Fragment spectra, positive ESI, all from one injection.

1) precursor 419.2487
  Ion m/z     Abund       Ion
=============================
   98.063        15
  110.072        16 C5H8N3+
  116.070        66 C5H10NO2+
  117.077         8
  120.081         9 C8H10N+
  132.102        15 C6H14NO2+
  143.078        28
  145.061         8 C5H9N2O3+
  153.060        11
  155.119        12
  156.077        14 C6H10N3O2+
  159.075         9 C6H11N2O3+
  161.093        55 C6H13N2O3+
  171.077       100 C7H11N2O3+
  173.129        61 C8H17N2O2+
  183.111        13 C9H15N2O2+
  187.078         9
  189.086        54 C7H13N2O4+
  190.092        10
  201.124        25 C9H17N2O3+
  212.142         9 C15H18N+
  215.108        16 C14H15O2+
  231.173        41 C16H23O+ (C2H12N4O6 lost)
  242.150        22 C11H20N3O3+ (C7H15NO4 lost)
  268.148         8 C9H22N3O6+ (C9H13NO lost)
  270.124        17
  270.140        19
  321.147        13
ID: [M+H]+ of C18H34N4O7; a weak lead is CC(C)CC(NC(=O)C(NC(=O)C(NC(=O)C(N)CO)C(C)O)C(C)C)C(=O)O or something close to it. It comes off at 2.3 min.
Chance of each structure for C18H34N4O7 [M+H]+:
  CC(C)CC(NC(=O)C(NC(=O)C(NC(=O)C(N)CO)C(C)O)C(C)C)C(=O)O: 14%
  CCC(C)C(NC(=O)C(NC(=O)C(NC(=O)C(N)CO)C(C)O)C(C)C)C(=O)O (in silico): 4%
  none of these: 82%

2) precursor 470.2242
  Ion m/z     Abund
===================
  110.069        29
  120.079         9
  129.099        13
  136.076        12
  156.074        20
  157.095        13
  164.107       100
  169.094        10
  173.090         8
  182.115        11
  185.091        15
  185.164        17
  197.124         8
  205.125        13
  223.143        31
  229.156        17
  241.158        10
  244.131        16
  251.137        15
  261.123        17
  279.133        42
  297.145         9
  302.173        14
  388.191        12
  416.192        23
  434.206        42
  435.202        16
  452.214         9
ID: Mass differences fit 2 H2O to 434.206, 3 H2O to 416.192. Ranked ion formulas (unconfirmed): C23H33N3NaO6+ 0.09. It comes off at 2.3 min.

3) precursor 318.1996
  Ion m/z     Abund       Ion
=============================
  110.071        40 C5H8N3+
  112.083        14
  114.092        23 C6H12NO+
  120.082        25
  128.112        20
  129.096        12
  130.074        12
  136.076        11 C8H10NO+ (C6H18N2O4 lost)
  138.067        11 C6H8N3O+ (C8H20O4 lost)
  147.108        16
  155.053        10
  158.087        10
  159.078        13
  159.113        75 C7H15N2O2+ (C7H13NO3 lost)
  160.115        11
  166.039         9
  166.097        10 C8H12N3O+ (C6H16O4 lost)
  173.087         9
  173.130       100 C8H17N2O2+ (C6H11NO3 lost)
  209.139        11 C9H21O5+ (C5H7N3 lost)
  210.091        10
  212.102        10
  223.162        10
  237.136        19
  240.136        10
  246.129        10
  253.167        10
  304.153         9
ID: Likely formula C14H27N3O5 ([M+H]+, ion C14H28N3O5+). This scan alone may not settle the call. It comes off at 2.3 min.
Chance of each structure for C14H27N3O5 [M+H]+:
  Ser-Val-Leu, CC(C)CC(NC(=O)C(NC(=O)C(N)CO)C(C)C)C(=O)O: 12%
  Ser-Val-Ile, CCC(C)C(NC(=O)C(NC(=O)C(N)CO)C(C)C)C(=O)O: 5%
  none of these: 83%

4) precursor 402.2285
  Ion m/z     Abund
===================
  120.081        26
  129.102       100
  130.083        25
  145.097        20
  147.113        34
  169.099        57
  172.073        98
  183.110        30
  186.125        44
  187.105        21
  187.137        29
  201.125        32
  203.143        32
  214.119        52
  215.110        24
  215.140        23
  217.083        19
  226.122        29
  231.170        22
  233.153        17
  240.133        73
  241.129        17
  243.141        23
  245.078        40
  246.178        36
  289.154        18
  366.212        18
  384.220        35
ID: Mass differences fit H2O to 384.220. By mass alone: 120.081 C8H10N+. Commonly read as 120.081 (phenylalanine immonium), though other structures fit. It comes off at 2.3 min.

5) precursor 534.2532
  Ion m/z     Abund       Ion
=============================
  120.082        13 C8H10N+
  129.076        10 C4H9N4O+
  129.102       100 C6H13N2O+
  130.110        14
  139.085        11
  159.113        11 C7H15N2O2+
  166.087        36 C9H12NO2+
  185.168         9
  187.104        23
  195.113        22 C10H15N2O2+
  205.096        14 C11H13N2O2+
  213.093        10
  222.122        46 C11H16N3O2+
  223.114        14
  229.121         9 C15H17O2+
  231.110        22
  240.133        86 C11H18N3O3+
  241.135        11
  268.126        13 C7H18N5O6+
  277.073        10
  277.120        35 C14H17N2O4+
  278.120        10
  286.138        24 C12H20N3O5+
  341.179        11
  351.160        23 C22H23O4+ (C3H13N5O4 lost)
  369.173        41 C23H21N4O+ (C2H15NO7 lost)
  370.180         9
  534.246        12
ID: Tentative composition C25H36N5O8+. It comes off at 2.4 min.

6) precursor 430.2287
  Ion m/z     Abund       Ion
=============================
  102.054        33 C4H8NO2+
  110.073        44
  120.080        85 C8H10N+
  129.102        91 C6H13N2O+
  132.101        30 C6H14NO2+
  166.087        47 C9H12NO2+
  173.091        36
  183.112        35 C9H15N2O2+
  183.149        28 C10H19N2O+
  185.088        32
  186.124        85
  187.105        30 C6H16N2NaO3+
  197.128        35
  201.084        36 C6H14N2NaO4+
  201.119        45 C7H18N2NaO3+
  203.102        56 C8H15N2O4+
  214.117        38
  215.139       100
  227.107        27 C15H15O2+
  229.118        74 C10H17N2O4+
  229.157        37
  231.167        35
  267.176        27 C19H23O+ (C2H10N3NaO4 lost)
  285.186        32 C19H25O2+ (C2H8N3NaO3 lost)
  286.146        51
  382.240        42
  399.231        29
  430.223        28
ID: Tentative composition C21H33N3NaO5+. Another ion of the same compound would help confirm this. It comes off at 2.5 min.

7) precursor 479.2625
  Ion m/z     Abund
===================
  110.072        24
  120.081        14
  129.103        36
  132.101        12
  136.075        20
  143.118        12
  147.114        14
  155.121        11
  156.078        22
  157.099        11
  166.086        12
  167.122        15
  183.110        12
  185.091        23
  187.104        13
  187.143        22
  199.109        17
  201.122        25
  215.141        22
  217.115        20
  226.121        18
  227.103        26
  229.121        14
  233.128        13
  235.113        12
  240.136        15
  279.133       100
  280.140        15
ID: By mass alone: 129.103 C6H13N2O+, 120.081 C8H10N+. It comes off at 2.6 min.

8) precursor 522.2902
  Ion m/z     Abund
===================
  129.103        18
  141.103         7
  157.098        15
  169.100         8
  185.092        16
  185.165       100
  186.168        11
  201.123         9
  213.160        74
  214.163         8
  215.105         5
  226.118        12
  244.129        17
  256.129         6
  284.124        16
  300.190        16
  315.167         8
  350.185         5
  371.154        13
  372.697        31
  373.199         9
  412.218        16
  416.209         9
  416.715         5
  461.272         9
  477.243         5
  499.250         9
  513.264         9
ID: By mass alone: 141.103 C7H13N2O+, 129.103 C6H13N2O+. It comes off at 2.6 min.

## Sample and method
Source given for the study: animalia
MS platform: maXis
Preparation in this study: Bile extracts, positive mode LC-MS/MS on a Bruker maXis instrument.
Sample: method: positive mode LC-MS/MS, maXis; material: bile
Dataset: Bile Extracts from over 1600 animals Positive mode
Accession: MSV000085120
